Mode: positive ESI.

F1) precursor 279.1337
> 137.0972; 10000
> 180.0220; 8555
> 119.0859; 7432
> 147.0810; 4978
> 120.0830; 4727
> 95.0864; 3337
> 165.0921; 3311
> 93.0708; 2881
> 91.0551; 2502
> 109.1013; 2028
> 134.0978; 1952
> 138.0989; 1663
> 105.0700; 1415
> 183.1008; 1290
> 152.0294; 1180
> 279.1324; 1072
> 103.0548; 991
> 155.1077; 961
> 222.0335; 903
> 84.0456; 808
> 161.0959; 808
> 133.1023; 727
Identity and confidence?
Best ion formula, uncertain: C12H20N2NaO4+. This ion alone may not settle the call. Confidence 0.87. tR 3.1 min.
Peak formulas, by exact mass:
279.1324 = C12H20N2NaO4+ precursor
183.1008 = C8H16NaO3+ loss of C4H4N2O
165.0921 = C10H13O2+
155.1077 = C9H15O2+
147.0810 = C10H11O+
137.0972 = C9H13O+
134.0978 = C9H12N+
133.1023 = C10H13+
119.0859 = C9H11+
109.1013 = C8H13+
105.0700 = C8H9+
103.0548 = C8H7+
95.0864 = C7H11+
93.0708 = C7H9+
91.0551 = C7H7+
84.0456 = C4H6NO+

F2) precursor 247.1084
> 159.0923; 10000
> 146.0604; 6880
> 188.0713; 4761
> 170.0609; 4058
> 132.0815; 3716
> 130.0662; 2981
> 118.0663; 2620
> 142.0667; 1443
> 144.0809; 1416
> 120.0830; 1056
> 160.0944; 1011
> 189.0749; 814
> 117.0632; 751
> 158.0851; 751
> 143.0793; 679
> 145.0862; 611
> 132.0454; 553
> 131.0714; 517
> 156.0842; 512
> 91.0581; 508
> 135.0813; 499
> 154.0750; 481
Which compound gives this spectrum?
[M+CH3CN+H]+ of C11H11NO3; best candidate, uncertain: Indolelactic acid, O=C(O)C(O)Cc1c[nH]c2ccccc12. This ion alone may not settle the call. Confidence 0.53. tR 3.3 min.
Peak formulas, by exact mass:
188.0713 = C11H10NO2+ loss of C2H5NO
170.0609 = C11H8NO+ loss of C2H7NO2
159.0923 = C10H11N2+ loss of C3H4O3
146.0604 = C9H8NO+
144.0809 = C10H10N+
142.0667 = C10H8N+
135.0813 = C9H11O+
132.0815 = C9H10N+
132.0454 = C8H6NO+
130.0662 = C9H8N+
118.0663 = C8H8N+

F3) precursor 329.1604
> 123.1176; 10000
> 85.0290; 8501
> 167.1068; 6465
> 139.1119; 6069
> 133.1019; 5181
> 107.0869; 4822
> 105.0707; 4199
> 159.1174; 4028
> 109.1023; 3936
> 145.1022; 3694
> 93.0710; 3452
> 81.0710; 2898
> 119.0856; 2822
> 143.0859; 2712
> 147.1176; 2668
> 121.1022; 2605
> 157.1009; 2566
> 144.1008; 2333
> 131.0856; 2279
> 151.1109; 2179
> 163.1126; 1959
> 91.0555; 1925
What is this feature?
Best ion formula, uncertain: C16H25O7+. Confidence 0.70. tR 3.3 min.
Peak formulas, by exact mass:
167.1068 = C10H15O2+
163.1126 = C11H15O+
159.1174 = C12H15+
147.1176 = C11H15+
145.1022 = C11H13+
143.0859 = C11H11+
139.1119 = C9H15O+
133.1019 = C10H13+
131.0856 = C10H11+
123.1176 = C9H15+
121.1022 = C9H13+
119.0856 = C9H11+
109.1023 = C8H13+
107.0869 = C8H11+
105.0707 = C8H9+
93.0710 = C7H9+
91.0555 = C7H7+
85.0290 = C4H5O2+
81.0710 = C6H9+

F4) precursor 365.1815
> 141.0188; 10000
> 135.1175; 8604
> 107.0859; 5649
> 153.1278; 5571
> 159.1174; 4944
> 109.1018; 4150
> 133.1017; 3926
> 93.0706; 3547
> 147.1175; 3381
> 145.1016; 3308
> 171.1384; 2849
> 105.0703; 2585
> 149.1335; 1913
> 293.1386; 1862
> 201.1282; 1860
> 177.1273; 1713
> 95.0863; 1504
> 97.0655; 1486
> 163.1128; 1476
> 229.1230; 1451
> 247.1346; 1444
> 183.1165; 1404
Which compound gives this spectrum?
C16H29O9+; most likely C16H28O9 as [M+H]+. No structure assigned. Confidence 0.84. tR 3.4 min.
Peak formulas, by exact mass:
293.1386 = C16H21O5+ loss of H8O4
247.1346 = C15H19O3+
229.1230 = C15H17O2+
201.1282 = C14H17O+
171.1384 = C10H19O2+
163.1128 = C11H15O+
159.1174 = C12H15+
153.1278 = C10H17O+
149.1335 = C11H17+
147.1175 = C11H15+
145.1016 = C11H13+
141.0188 = C6H5O4+
135.1175 = C10H15+
133.1017 = C10H13+
109.1018 = C8H13+
107.0859 = C8H11+
105.0703 = C8H9+
97.0655 = C6H9O+
95.0863 = C7H11+
93.0706 = C7H9+

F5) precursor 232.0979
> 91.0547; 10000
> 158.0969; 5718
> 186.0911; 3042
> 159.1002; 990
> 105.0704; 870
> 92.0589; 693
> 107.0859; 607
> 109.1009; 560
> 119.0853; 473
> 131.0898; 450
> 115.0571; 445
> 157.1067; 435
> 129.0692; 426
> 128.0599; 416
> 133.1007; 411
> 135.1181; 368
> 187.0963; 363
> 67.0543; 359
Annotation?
Best ion formula, uncertain: C13H14NO3+. The call may need more than this one scan. Confidence 0.70. tR 3.6 min.
Peak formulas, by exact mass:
158.0969 = C11H12N+ loss of C2H2O3
119.0853 = C9H11+
107.0859 = C8H11+
105.0704 = C8H9+
91.0547 = C7H7+
Ranked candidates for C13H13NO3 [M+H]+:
O=C(O)C(Cc1ccccc1)N1CC=CC1=O (in silico) 6%
O=C(O)C1CCC(=O)N1C=Cc1ccccc1 (in silico) 3%
1-benzyl-3-oxa-8-azabicyclo[3.2.1]octane-2,4-dione, O=C1OC(=O)C2(Cc3ccccc3)CCC1N2 3%
other 88%

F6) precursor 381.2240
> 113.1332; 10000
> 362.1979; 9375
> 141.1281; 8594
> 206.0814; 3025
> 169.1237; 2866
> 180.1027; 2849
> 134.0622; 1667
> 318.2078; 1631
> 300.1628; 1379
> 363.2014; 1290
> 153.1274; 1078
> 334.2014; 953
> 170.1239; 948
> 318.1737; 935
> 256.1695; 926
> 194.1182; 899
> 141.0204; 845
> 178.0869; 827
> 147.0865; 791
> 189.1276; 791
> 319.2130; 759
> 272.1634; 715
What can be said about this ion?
Best ion formula, uncertain: C16H33N2O8+. This ion alone may not settle the call. Confidence 0.83. tR 3.6 min.
Peak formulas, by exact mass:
206.0814 = C11H12NO3+
194.1182 = C11H16NO2+
189.1276 = C13H17O+
180.1027 = C10H14NO2+
178.0869 = C10H12NO2+
169.1237 = C10H17O2+
153.1274 = C10H17O+
141.1281 = C9H17O+
113.1332 = C8H17+

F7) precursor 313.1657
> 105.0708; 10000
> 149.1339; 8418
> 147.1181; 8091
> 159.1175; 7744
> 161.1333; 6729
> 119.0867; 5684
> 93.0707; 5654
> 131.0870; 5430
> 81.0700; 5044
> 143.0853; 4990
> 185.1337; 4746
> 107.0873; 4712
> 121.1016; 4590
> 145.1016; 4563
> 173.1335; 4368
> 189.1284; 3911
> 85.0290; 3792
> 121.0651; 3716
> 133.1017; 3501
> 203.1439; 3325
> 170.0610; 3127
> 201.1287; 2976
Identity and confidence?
C16H25O6+; most likely C16H24O6 as [M+H]+. No structure assigned. Confidence 0.73. tR 3.8 min.
Peak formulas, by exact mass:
203.1439 = C14H19O+
201.1287 = C14H17O+
189.1284 = C13H17O+
185.1337 = C14H17+
173.1335 = C13H17+
161.1333 = C12H17+
159.1175 = C12H15+
149.1339 = C11H17+
147.1181 = C11H15+
145.1016 = C11H13+
133.1017 = C10H13+
131.0870 = C10H11+
121.1016 = C9H13+
121.0651 = C8H9O+
119.0867 = C9H11+
105.0708 = C8H9+
93.0707 = C7H9+
85.0290 = C4H5O2+
81.0700 = C6H9+

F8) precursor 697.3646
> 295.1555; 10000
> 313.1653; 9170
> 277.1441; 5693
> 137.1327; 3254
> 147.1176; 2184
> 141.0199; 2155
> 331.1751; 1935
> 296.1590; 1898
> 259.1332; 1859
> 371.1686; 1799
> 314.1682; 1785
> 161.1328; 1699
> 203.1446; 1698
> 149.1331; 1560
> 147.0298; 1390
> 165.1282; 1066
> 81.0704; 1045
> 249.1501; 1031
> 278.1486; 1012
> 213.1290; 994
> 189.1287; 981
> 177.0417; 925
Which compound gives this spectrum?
Best ion formula, uncertain: C32H57O16+. Confidence 0.53. tR 3.8 min.
Peak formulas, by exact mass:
331.1751 = C16H27O7+
313.1653 = C16H25O6+
295.1555 = C16H23O5+
277.1441 = C16H21O4+
259.1332 = C16H19O3+
249.1501 = C15H21O3+
213.1290 = C15H17O+
203.1446 = C14H19O+
189.1287 = C13H17O+
165.1282 = C11H17O+
161.1328 = C12H17+
149.1331 = C11H17+
147.1176 = C11H15+
147.0298 = C5H7O5+
141.0199 = C6H5O4+
137.1327 = C10H17+
81.0704 = C6H9+

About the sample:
Organism or sample type: Homo sapiens
Instrument: maXis
Preparation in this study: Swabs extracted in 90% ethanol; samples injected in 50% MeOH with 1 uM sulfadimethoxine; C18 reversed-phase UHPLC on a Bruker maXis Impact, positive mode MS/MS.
Run details: clinical group: pregnant; method: C18 RP-UHPLC, positive, Bruker maXis Impact; material: urine; treatment: before probiotic supplement
Title: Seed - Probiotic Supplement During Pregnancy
